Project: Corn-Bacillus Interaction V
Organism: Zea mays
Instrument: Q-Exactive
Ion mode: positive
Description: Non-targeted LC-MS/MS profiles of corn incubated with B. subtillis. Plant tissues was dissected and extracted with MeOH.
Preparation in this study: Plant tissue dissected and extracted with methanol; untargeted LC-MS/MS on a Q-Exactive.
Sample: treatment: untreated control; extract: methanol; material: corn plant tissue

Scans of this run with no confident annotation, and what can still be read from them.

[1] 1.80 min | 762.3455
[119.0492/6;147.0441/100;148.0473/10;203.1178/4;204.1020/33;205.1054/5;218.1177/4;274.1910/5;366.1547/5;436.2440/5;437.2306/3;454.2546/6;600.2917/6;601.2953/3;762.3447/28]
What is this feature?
Fragment formulas: 600.2917 C31H42N3O9+, 454.2546 C22H36N3O7+, 204.1020 C12H14NO2+, 147.0441 C9H7O2+. C37H52N3O14+; most likely C37H51N3O14 as [M+H]+. No structure assigned. Estimated probability 0.86.
Possible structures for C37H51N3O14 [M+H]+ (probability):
- 0.13 O=C(C=Cc1ccc(OC2OC(CO)C(O)C(O)C2O)cc1)NCCCCNCCCNC(=O)C=Cc1ccc(OC2OC(CO)C(O)C(O)C2O)cc1 (in silico)
- 0.87 something else

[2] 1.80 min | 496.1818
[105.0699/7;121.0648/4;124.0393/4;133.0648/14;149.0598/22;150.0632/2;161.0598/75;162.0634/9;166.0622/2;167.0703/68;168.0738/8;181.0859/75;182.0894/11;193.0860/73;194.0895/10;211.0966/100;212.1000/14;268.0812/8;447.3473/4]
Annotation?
Peaks explained: 211.0966 C11H15O4+, 181.0859 C10H13O3+, 161.0598 C10H9O2+. Ion formula probably C23H30NO11+. Estimated probability 0.81.

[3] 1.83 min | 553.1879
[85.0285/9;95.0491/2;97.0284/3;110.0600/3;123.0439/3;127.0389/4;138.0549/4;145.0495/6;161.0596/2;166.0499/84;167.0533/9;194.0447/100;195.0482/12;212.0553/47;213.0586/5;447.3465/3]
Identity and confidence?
Main product ions: 212.0553 C9H10NO5+, 194.0447 C9H8NO4+, 166.0499 C8H8NO3+. Tentatively DIBOA dihexose, COc1ccc2c(c1)OC(OC1OC(CO)C(O)C(OC3OC(CO)C(O)C(O)C3O)C1O)C(=O)N2O or a related isomer (C21H29NO15, [M+NH4]+). Class: Benzoxazines. Estimated probability 0.53.
Possible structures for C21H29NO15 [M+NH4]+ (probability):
- 0.26 DIBOA dihexose, COc1ccc2c(c1)OC(OC1OC(CO)C(O)C(OC3OC(CO)C(O)C(O)C3O)C1O)C(=O)N2O
- 0.13 COc1ccc2c(c1)OC(OC1OC(CO)C(O)C(O)C1O)C(=O)N2OC1OC(CO)C(O)C(O)C1O
- 0.05 COc1ccc2c(c1)OC(OC1OC(COC3OC(CO)C(O)C(O)C3O)C(O)C(O)C1O)C(=O)N2O (in silico)
- 0.03 COc1ccc2c(c1)OC(OC1OC(CO)C(OC3OC(CO)C(O)C(O)C3O)C(O)C1O)C(=O)N2O (in silico)
- 0.03 DIMBOA + O-Hex-Hex, COc1ccc2c(c1)OC(OC1OC(CO)C(O)C(O)C1OC1OC(CO)C(O)C(O)C1O)C(=O)N2O (in silico)
- 0.50 something else

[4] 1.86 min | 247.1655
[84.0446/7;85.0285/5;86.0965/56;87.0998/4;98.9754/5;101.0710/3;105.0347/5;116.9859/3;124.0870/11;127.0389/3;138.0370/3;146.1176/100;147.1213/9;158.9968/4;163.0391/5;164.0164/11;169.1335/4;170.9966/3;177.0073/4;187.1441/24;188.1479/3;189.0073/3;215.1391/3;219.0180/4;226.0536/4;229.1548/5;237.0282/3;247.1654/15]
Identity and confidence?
Losses from the precursor: C2H4O2 to 187.1441. Ion formula probably C11H23N2O4+. Estimated probability 0.59.

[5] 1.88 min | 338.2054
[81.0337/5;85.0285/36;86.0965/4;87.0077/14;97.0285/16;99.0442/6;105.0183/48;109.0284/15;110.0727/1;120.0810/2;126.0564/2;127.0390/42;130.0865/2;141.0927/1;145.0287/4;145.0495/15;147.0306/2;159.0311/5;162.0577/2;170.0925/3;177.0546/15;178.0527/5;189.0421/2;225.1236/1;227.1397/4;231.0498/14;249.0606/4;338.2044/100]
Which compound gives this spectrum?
Low-mass fragments fit 105.0183 C3H5O4+, 87.0077 C3H3O3+, 85.0285 C4H5O2+.

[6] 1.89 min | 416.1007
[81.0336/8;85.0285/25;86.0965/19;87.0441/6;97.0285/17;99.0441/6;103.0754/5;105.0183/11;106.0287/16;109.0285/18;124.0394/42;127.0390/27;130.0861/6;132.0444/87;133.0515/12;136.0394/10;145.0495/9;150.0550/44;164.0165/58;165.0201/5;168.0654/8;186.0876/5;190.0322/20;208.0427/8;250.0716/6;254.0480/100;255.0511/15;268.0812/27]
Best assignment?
Losses from the precursor: C6H10O5 to 254.0480. Candidate ion formulas, none certain: C17H22NO9S+ 0.59. If C17H22NO9S+: fragments: 268.0812 C12H14NO6+, 254.0480 C11H12NO4S+, 164.0165 C8H6NOS+, 150.0550 C8H8NO2+, 127.0390 C6H7O3+, 85.0285 C4H5O2+.

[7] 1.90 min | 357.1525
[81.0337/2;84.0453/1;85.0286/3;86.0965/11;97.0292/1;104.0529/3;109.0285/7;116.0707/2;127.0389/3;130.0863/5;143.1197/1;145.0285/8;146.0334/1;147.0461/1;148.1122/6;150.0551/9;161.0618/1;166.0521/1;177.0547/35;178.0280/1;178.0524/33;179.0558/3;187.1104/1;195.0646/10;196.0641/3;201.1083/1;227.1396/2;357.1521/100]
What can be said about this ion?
Low-mass fragments fit 148.1122 C10H14N+, 86.0965 C5H12N+, 85.0286 C4H5O2+. Often a marker: 86.0965 (leucine or isoleucine immonium); isomers are possible.

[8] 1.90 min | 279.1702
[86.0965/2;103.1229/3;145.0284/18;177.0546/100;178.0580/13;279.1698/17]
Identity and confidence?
Fragments: 177.0546 C10H9O3+, 145.0284 C9H5O2+. Likely Feruloylcadaverine, COc1cc(C=CC(=O)NCCCCCN)ccc1O (C15H22N2O3, [M+H]+). Class: Cinnamic acids and derivatives. Estimated probability 0.72.
Possible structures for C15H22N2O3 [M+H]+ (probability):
- 0.72 Feruloylcadaverine, COc1cc(C=CC(=O)NCCCCCN)ccc1O
- 0.28 something else
